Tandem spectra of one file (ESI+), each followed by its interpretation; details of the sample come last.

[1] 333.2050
strong (>30%): 285.1809 203.1052 [C13H15O2+]
medium (5-30%): 287.1979 [C19H27O2+ (CH2O2 lost)] 269.1870 [C19H25O+ (CH2O2 + H2O lost)] 315.1935 [C20H27O3+ (H2O lost)] 286.1837 117.0698 [C9H9+] 163.0729 97.1020 [C7H13+] 241.1920 [C18H25+ (C2H4O4 lost)] 289.1948 153.0871 297.1829 [C20H25O2+ (2 H2O lost)] 128.0605
Interpretation: Likely formula C20H28O4 ([M+H]+, ion C20H29O4+). Confidence 0.77. Retention time: 351 s.

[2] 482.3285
strong (>30%): 428.2948 [C27H42NOS+ (3 H2O lost)] 482.3275 [precursor] 446.3037 [C27H44NO2S+ (2 H2O lost)]
medium (5-30%): 180.0999 [C10H14NO2+] 464.3184 [C27H46NO3S+ (H2O lost)] 429.2992 337.2506 [C24H33O+] 319.2420 447.3065 211.1481 [C16H19+] 317.1495 316.1424 75.0259 [C3H7S+] 465.3142
Interpretation: Tentatively CSCCNC(=O)CCC(C)C1CCC2C3C(O)CC4CC(O)CCC4(C)C3CC(O)C12C or a related isomer (C27H47NO4S, [M+H]+). Likely class: Steroids and steroid derivatives. This scan alone may not settle the call. Confidence 0.52. Retention time: 351 s.
Possible structures for C27H47NO4S [M+H]+ (probability): CSCCNC(=O)CCC(C)C1CCC2C3C(O)CC4CC(O)CCC4(C)C3CC(O)C12C, p=0.37; CSCCNC(=O)CCC(C)C1CCC2C3C(O)C(O)C4CC(O)CCC4(C)C3CCC12C, p=0.11; not listed, p=0.52

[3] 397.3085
strong (>30%): 397.3072 [precursor]
medium (5-30%): 159.1162 [C12H15+] 145.1007 [C11H13+] 395.2911 395.2395 81.0705 [C6H9+] 117.0701 [C9H9+] 119.0844 [C9H11+] 121.1006 [C9H13+] 131.0869 291.2209 161.1323 [C12H17+] 379.1975 95.0853 [C7H11+]
Interpretation: Tentative composition C27H41O2+. Confidence 0.58. Retention time: 359 s.

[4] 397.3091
strong (>30%): 397.3080 [precursor]
medium (5-30%): 159.1155 [C12H15+] 145.1002 [C11H13+] 81.0717 395.2901 173.1322 [C13H17+] 147.1175 [C11H15+] 379.1971 395.2319 199.1463 [C15H19+]
weak (<5%): 131.0867 [C10H11+] 187.1483 [C14H19+] 105.0698 [C8H9+] 271.2043 [C19H27O+]
Interpretation: Tentatively CC(CCCC(C)C1CCC2C3=CC=C4CC(O)CCC4(C)C3CCC21C)C(=O)O (C27H42O3, [M+H-H2O]+). Likely class: Steroids and steroid derivatives. Confidence 0.56. Retention time: 358 s.
Possible structures (probability): CC(CCCC(C)C1CCC2C3=CC=C4CC(O)CCC4(C)C3CCC21C)C(=O)O as [M+H-H2O]+, p=0.56; 3beta,7alpha-Dihydroxy-5-cholestenoate, CC(CCCC(C)C1CCC2C3C(O)C=C4CC(O)CCC4(C)C3CCC12C)C(=O)O as [M+H-2H2O]+, p=0.10; not listed, p=0.34

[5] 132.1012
strong (>30%): 86.0975 [C5H12N+ (CH2O2 lost)] 132.1012 [precursor]
weak (<5%): 122.0176 112.0163 87.1039
Interpretation: Tentatively Leucine, CC(C)CC(N)C(=O)O or a related isomer (C6H13NO2, [M+H]+). Likely class: Carboxylic acids and derivatives. Confidence 0.64. Retention time: 355 s.
Possible structures for C6H13NO2 [M+H]+ (probability): Leucine, CC(C)CC(N)C(=O)O, p=0.64; Isoleucine, CCC(C)C(N)C(=O)O, p=0.06; not listed, p=0.30

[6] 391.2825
strong (>30%): 389.2674 373.2701 [C24H37O3+ (H2O lost)] 391.2816 [precursor] 355.2597 [C24H35O2+ (2 H2O lost)] 371.2567
medium (5-30%): 374.2772 356.2607 159.1128 327.2674 [C23H35O+ (CH2O2 + H2O lost)] 353.2438 372.2612 135.1178 [C10H15+] 227.1769 [C17H23+] 147.1149 [C11H15+]
Interpretation: Ion formula C24H39O4+; adduct and structure open. Likely class: Steroids and steroid derivatives. Confidence 1.00. Retention time: 356 s.

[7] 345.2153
strong (>30%): 345.2152 [precursor] 285.1949 [C18H25N2O+ (C2H4O2 lost)]
medium (5-30%): 284.2023 [C19H26NO+ (CH3NO2 lost)] 146.0594 [C9H8NO+] 184.0755 [C12H10NO+] 219.0760 [C11H11N2O3+] 147.0552 [C8H7N2O+] 216.0624 207.0747 [C10H11N2O3+] 286.2064 170.0573 187.0839 185.0675 180.1017 [C10H14NO2+]
Interpretation: Tentative composition C20H29N2O3+. Confidence 0.59. Retention time: 345 s.

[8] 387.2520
strong (>30%): 387.2515 [precursor] 369.2376 [C24H33O3+ (H2O lost)]
medium (5-30%): 311.2039 353.2454 371.2495 155.0849 [C12H11+] 370.2454 373.2768 195.1400 351.2291 [C24H31O2+ (2 H2O lost)] 95.0843 [C7H11+] 197.1339 333.2184 [C24H29O+ (3 H2O lost)] 107.0865 [C8H11+]
Interpretation: Tentative composition C24H35O4+. Confidence 0.59. Retention time: 352 s.
Possible structures for C24H34O4 [M+H]+ (probability): 12alpha-hydroxy-3-oxochola-4,6-dien-24-oate, CC(CCC(=O)O)C1CCC2C3C=CC4=CC(=O)CCC4(C)C3CC(O)C12C, p=0.15; 3,12-Dioxo-5beta-chol-14-en-24-oic Acid, CC(CCC(=O)O)C1CC=C2C3CCC4CC(=O)CCC4(C)C3CC(=O)C21C, p=0.10; 3,12-Dioxo-5beta-chol-8(14)-en-24-oic Acid, CC(CCC(=O)O)C1CCC2=C3CCC4CC(=O)CCC4(C)C3CC(=O)C21C, p=0.06; not listed, p=0.69

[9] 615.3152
strong (>30%): 615.3176 313.1506 202.0818
medium (5-30%): 325.1520 314.1584 326.1565 490.2312
weak (<5%): 281.1628 180.1000 190.0828 279.1409 [C11H20N4NaO3+] 613.3158 571.2315 491.2265
Interpretation: Tentatively Urobilinogen, CCC1=C(C)C(Cc2[nH]c(Cc3[nH]c(CC4NC(=O)C(C)=C4CC)c(C)c3CCC(=O)O)c(CCC(=O)O)c2C)NC1=O (C33H44N4O6, [M+Na]+). Likely class: Tetrapyrroles and derivatives. Confidence 0.54. Retention time: 340 s.
Possible structures for C33H44N4O6 [M+Na]+ (probability): Urobilinogen, CCC1=C(C)C(Cc2[nH]c(Cc3[nH]c(CC4NC(=O)C(C)=C4CC)c(C)c3CCC(=O)O)c(CCC(=O)O)c2C)NC1=O, p=0.54; CCC1=C(C)C(Cc2[nH]c(Cc3[nH]c(CC4NC(=O)C(CC)=C4C)c(C)c3CCC(=O)O)c(CCC(=O)O)c2C)NC1=O, p=0.16; not listed, p=0.30

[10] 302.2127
strong (>30%): 285.1865 [C16H29O2S+ (NH3 lost)] 207.1734 [C14H23O+ (C2H9NOS lost)] 165.1631 [C12H21+] 302.2128 [precursor]
medium (5-30%): 189.1628 [C14H21+] 109.0992 95.0864 [C7H11+] 147.1155 [C11H15+] 225.1848 [C14H25O2+ (C2H7NS lost)] 83.0857 [C6H11+] 163.1453 135.1143 121.1012 [C9H13+] 286.1849 [C15H28NO2S+ (CH4 lost)]
Interpretation: Likely formula C16H31NO2S ([M+H]+, ion C16H32NO2S+). Confidence 0.70. Retention time: 351 s.

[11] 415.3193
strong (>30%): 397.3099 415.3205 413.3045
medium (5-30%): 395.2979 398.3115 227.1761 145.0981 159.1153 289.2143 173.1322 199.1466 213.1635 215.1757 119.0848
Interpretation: Ion formula C27H43O3+; adduct and structure open. Retention time: 341 s.

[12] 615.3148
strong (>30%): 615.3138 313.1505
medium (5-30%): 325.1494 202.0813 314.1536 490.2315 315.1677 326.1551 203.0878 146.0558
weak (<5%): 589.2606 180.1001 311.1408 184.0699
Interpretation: Tentatively Urobilinogen, CCC1=C(C)C(Cc2[nH]c(Cc3[nH]c(CC4NC(=O)C(C)=C4CC)c(C)c3CCC(=O)O)c(CCC(=O)O)c2C)NC1=O (C33H44N4O6, [M+Na]+). Likely class: Tetrapyrroles and derivatives. Confidence 0.54. Retention time: 343 s.
Possible structures for C33H44N4O6 [M+Na]+ (probability): Urobilinogen, CCC1=C(C)C(Cc2[nH]c(Cc3[nH]c(CC4NC(=O)C(C)=C4CC)c(C)c3CCC(=O)O)c(CCC(=O)O)c2C)NC1=O, p=0.54; CCC1=C(C)C(Cc2[nH]c(Cc3[nH]c(CC4NC(=O)C(CC)=C4C)c(C)c3CCC(=O)O)c(CCC(=O)O)c2C)NC1=O, p=0.16; not listed, p=0.30

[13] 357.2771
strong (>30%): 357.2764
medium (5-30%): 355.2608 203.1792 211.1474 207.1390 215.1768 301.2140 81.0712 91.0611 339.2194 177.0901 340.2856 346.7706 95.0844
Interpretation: Tentative composition C24H37O2+. Retention time: 358 s.

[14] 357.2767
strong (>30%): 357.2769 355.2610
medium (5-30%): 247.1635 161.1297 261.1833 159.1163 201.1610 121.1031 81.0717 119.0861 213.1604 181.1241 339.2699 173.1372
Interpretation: Ion formula C24H37O2+; adduct and structure open. May be an in-source fragment. Retention time: 345 s.

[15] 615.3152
strong (>30%): 615.3150 [precursor] 313.1511 202.0827
medium (5-30%): 325.1498 314.1487 326.1541 367.1582 490.2272 146.0587
weak (<5%): 180.0994 [C8H15NNaO2+] 190.0835 613.3380 315.1586 613.2968
Interpretation: [M+Na]+ of C33H44N4O6, probably Urobilinogen, CCC1=C(C)C(Cc2[nH]c(Cc3[nH]c(CC4NC(=O)C(C)=C4CC)c(C)c3CCC(=O)O)c(CCC(=O)O)c2C)NC1=O. Likely class: Tetrapyrroles and derivatives. Confidence 0.71. Retention time: 341 s.
Possible structures for C33H44N4O6 [M+Na]+ (probability): Urobilinogen, CCC1=C(C)C(Cc2[nH]c(Cc3[nH]c(CC4NC(=O)C(C)=C4CC)c(C)c3CCC(=O)O)c(CCC(=O)O)c2C)NC1=O, p=0.71; CCC1=C(C)C(Cc2[nH]c(Cc3[nH]c(CC4NC(=O)C(CC)=C4C)c(C)c3CCC(=O)O)c(CCC(=O)O)c2C)NC1=O, p=0.08; not listed, p=0.21

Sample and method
Species: Mus musculus
Mass spectrometer: maXis
Preparation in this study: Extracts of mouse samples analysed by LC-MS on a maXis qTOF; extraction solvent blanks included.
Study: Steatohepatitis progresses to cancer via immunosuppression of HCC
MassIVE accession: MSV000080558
